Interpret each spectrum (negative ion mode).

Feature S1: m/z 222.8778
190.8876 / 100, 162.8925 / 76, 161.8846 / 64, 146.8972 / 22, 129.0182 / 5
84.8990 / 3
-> Likely inorganic or metal-containing ion. (p = 0.80). Eluted at 21.7 min. CE 21.5.

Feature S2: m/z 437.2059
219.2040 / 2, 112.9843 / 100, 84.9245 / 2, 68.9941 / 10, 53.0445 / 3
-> Ion formula probably C23H30N2NaO5-. This ion alone may not settle the call. Eluted at 21.7 min. CE 21.5.

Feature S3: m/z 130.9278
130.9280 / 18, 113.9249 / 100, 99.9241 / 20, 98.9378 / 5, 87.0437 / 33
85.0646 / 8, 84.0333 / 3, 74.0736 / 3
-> Likely inorganic or metal-containing ion. (p = 0.80). Eluted at 21.7 min. CE 21.5.

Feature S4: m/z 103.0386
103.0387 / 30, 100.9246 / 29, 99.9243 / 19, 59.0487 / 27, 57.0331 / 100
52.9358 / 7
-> Losses from the precursor: CH2O2 to 57.0331. The spectrum may be mixed. Eluted at 21.8 min. CE 21.5.

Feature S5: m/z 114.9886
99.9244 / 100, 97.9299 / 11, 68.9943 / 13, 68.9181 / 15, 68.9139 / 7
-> Likely inorganic or metal-containing ion. (p = 0.80) The spectrum may be mixed. Eluted at 21.7 min. CE 21.5.

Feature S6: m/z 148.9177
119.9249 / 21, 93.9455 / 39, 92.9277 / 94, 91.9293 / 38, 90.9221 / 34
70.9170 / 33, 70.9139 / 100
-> Likely inorganic or metal-containing ion. (p = 0.80). Eluted at 21.7 min. CE 21.5.

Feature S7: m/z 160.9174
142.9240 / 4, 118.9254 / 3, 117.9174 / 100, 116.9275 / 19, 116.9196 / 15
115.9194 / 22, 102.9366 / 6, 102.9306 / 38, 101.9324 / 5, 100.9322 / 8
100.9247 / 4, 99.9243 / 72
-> Likely inorganic or metal-containing ion. (p = 0.80) The spectrum may be mixed. Eluted at 21.7 min. CE 21.5.

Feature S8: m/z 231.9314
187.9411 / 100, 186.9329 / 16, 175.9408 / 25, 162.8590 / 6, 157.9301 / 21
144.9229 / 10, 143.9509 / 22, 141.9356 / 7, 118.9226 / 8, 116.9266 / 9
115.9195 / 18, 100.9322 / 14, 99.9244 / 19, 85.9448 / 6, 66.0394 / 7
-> Likely inorganic or metal-containing ion. (p = 0.80). Eluted at 21.7 min. CE 21.5.

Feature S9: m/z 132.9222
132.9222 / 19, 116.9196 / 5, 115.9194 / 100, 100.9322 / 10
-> Likely inorganic or metal-containing ion. This scan alone may not settle the call. (p = 0.77). Eluted at 21.7 min. CE 21.5.

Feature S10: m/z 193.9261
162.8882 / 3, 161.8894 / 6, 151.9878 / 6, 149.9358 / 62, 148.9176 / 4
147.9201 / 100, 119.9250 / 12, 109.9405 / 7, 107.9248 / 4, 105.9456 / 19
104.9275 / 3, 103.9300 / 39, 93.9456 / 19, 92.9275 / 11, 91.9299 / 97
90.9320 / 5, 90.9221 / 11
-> Likely inorganic or metal-containing ion. (p = 0.80). Eluted at 21.7 min. CE 21.5.

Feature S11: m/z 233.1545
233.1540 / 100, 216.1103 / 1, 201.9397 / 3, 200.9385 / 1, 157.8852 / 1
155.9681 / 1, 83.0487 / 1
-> Likely inorganic or metal-containing ion. This scan alone may not settle the call. (p = 0.78). Eluted at 21.7 min. CE 21.5.

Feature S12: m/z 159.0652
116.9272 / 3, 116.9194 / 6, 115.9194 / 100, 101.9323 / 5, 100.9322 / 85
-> Likely inorganic or metal-containing ion. (p = 0.80) The spectrum may be mixed. Eluted at 21.7 min. CE 21.5.

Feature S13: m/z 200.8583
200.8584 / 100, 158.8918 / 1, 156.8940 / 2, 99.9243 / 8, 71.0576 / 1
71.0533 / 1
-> Likely inorganic or metal-containing ion. (p = 0.80). Eluted at 21.7 min. CE 21.5.

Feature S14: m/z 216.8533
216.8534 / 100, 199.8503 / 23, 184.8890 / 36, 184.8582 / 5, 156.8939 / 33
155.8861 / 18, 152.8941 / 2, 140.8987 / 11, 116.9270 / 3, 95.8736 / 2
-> Likely inorganic or metal-containing ion. (p = 0.80). Eluted at 21.7 min. CE 21.5.

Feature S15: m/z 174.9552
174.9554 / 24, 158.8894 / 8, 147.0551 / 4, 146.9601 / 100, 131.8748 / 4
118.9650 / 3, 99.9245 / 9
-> Likely inorganic or metal-containing ion. This scan alone may not settle the call. (p = 0.78). Eluted at 21.7 min. CE 21.5.

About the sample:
Species: Solanum lycopersicum
Acquired on: Thermo Q Exactive Plus Orbitrap
Sample: treatment: control (no waterlogging); material: roots; extract: isopropanol/chloroform/methanol lipid extraction; strain: Moneymaker; method: C30 reversed phase, negative mode; chromatography: Reversed phase; Thermo Accucore C30 (150 x 2.1mm,2.6um)
Title: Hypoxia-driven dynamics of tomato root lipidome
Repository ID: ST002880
